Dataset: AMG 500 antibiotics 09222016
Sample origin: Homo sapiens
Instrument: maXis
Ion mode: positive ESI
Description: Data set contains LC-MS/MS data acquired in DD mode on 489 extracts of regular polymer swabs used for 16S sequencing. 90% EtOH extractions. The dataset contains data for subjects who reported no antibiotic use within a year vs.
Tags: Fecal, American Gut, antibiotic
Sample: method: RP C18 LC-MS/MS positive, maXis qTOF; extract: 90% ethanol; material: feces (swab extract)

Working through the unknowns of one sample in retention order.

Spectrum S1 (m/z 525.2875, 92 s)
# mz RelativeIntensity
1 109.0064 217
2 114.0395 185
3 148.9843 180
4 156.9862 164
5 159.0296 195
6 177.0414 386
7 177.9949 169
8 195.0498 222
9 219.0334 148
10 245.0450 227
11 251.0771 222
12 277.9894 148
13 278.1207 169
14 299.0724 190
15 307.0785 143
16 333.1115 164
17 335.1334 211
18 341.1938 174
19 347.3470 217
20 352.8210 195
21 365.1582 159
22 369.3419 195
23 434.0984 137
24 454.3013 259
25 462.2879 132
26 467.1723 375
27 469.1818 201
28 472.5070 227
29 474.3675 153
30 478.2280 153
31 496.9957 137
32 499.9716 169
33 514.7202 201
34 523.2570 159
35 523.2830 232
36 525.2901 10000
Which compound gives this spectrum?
Ion formula C22H46NaO12+; adduct and structure open. Another ion of the same compound would help confirm this.

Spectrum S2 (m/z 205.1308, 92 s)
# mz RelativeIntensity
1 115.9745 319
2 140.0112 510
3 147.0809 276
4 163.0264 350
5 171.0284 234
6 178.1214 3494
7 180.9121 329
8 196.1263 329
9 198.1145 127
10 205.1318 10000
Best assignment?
Ion formula C10H18N2NaO+; adduct and structure open. This scan alone may not settle the call.

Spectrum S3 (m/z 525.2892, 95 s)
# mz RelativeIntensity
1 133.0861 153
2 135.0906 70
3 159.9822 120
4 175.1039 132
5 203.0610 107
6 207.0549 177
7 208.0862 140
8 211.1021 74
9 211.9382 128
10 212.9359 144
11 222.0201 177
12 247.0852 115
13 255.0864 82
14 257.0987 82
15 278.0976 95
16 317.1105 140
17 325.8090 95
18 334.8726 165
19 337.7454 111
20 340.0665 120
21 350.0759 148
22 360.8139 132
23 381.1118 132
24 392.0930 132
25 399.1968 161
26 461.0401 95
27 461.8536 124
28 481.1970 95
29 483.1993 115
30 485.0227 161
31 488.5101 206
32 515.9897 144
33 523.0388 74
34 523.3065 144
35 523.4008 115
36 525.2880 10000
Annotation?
Ion formula C22H46NaO12+; adduct and structure open. Another ion of the same compound would help confirm this.

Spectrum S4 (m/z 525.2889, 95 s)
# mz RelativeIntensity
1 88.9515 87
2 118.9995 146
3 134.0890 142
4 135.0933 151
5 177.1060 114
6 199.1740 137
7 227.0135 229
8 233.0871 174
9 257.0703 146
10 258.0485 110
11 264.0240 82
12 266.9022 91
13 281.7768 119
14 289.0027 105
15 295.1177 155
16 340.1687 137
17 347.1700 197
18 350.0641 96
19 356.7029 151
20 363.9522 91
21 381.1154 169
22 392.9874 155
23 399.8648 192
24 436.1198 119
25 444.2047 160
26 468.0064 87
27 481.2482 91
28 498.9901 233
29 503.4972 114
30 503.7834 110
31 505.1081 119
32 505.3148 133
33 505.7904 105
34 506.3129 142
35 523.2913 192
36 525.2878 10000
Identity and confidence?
Ion formula C22H46NaO12+; adduct and structure open. Another ion of the same compound would help confirm this.

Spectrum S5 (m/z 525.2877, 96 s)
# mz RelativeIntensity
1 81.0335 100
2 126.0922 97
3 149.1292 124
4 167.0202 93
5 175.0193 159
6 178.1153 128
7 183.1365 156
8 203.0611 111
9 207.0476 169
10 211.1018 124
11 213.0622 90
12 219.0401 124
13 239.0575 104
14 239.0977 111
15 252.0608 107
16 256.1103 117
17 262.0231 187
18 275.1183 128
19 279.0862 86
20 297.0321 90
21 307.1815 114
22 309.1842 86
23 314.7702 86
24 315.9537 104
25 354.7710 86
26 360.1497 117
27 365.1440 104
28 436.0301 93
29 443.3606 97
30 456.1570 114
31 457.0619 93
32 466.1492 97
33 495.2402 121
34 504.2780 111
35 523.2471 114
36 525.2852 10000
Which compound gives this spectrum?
Ion formula C22H46NaO12+; adduct and structure open. Another ion of the same compound would help confirm this.

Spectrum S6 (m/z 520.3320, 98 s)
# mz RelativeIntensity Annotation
1 77.0603 1512 C3H9O2+
2 87.0446 1765 C4H7O2+
3 89.0596 5576 C4H9O2+
4 103.0369 3474
5 105.0402 1204
6 131.0704 2856 C6H11O3+
7 133.0851 10000 C6H13O3+
8 134.0914 2297
9 177.1114 5601 C8H17O4+
10 178.1124 1064
11 186.0574 980
12 195.0610 1177
13 221.1402 1484 C13H19NO2+•
14 235.1189 1848 C13H17NO3+•
15 265.1639 2185 C12H25O6+
16 265.1856 1344
17 269.9328 1121
18 283.1771 1512 C15H25NO4+•
19 329.7977 1121
20 350.8530 1064
21 370.8382 1121
22 383.7615 952
23 387.8631 952
24 420.9135 1121
25 441.2065 980
26 442.8067 1149
27 457.4411 952
28 459.2357 980
29 459.2771 1765 C20H43O11+ loss of C2H7NO
30 459.8047 1149
31 503.3120 7563
32 517.1405 1344
33 517.2239 7900
34 518.2290 1372
35 518.3108 980
36 520.3300 3696 C22H50NO12+ (precursor)
Identity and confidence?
Likely undecaethylene glycol, OCCOCCOCCOCCOCCOCCOCCOCCOCCOCCOCCO (C22H46O12, [M+NH4]+). Likely class: Organooxygen compounds. Confidence 0.83.
Chance of each structure for C22H46O12 [M+NH4]+: undecaethylene glycol, OCCOCCOCCOCCOCCOCCOCCOCCOCCOCCOCCO: 0.83; CCOC(O)COCCOCCOCCOCCOCCOCCOCCOCCOCCO: 0.08; none of these: 0.09

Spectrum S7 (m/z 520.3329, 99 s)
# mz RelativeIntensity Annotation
1 87.0447 2590 C4H7O2+
2 89.0597 10000 C4H9O2+
3 90.0643 1006
4 103.0378 1520 C4H7O3+
5 131.0700 1221 C6H11O3+
6 133.0854 9014 C6H13O3+
7 134.0877 792
8 177.1112 5205 C8H17O4+
9 178.1125 921
10 212.0839 900
11 214.8612 900
12 221.1356 2698
13 258.9307 1028
14 265.1732 1863
15 269.2156 792
16 277.1273 792 C12H21O7+
17 283.1747 2913 C12H27O7+
18 284.0327 771
19 284.1208 878
20 309.1893 1178
21 373.4214 1178
22 389.8908 964
23 415.2581 2184
24 423.9091 1092
25 451.9851 1028
26 459.2633 921
27 479.8853 900
28 503.0292 771
29 503.3054 6787 C22H47O12+ loss of NH3
30 504.3117 2078
31 509.9899 1028
32 517.1707 1842
33 517.2225 2356
34 517.2874 792
35 518.2236 2783
36 520.3331 1692 C22H50NO12+ (precursor)
Which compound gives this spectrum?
Likely undecaethylene glycol, OCCOCCOCCOCCOCCOCCOCCOCCOCCOCCOCCO (C22H46O12, [M+NH4]+). Likely class: Organooxygen compounds. Confidence 0.83.
Chance of each structure for C22H46O12 [M+NH4]+: undecaethylene glycol, OCCOCCOCCOCCOCCOCCOCCOCCOCCOCCOCCO: 0.83; CCOC(O)COCCOCCOCCOCCOCCOCCOCCOCCOCCO: 0.06; none of these: 0.11

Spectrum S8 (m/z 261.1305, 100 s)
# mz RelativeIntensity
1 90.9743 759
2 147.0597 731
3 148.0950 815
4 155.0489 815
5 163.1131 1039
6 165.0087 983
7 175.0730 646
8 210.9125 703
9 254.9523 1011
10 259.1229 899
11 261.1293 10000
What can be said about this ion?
Tentative composition C10H22NaO6+. Another ion of the same compound would help confirm this.
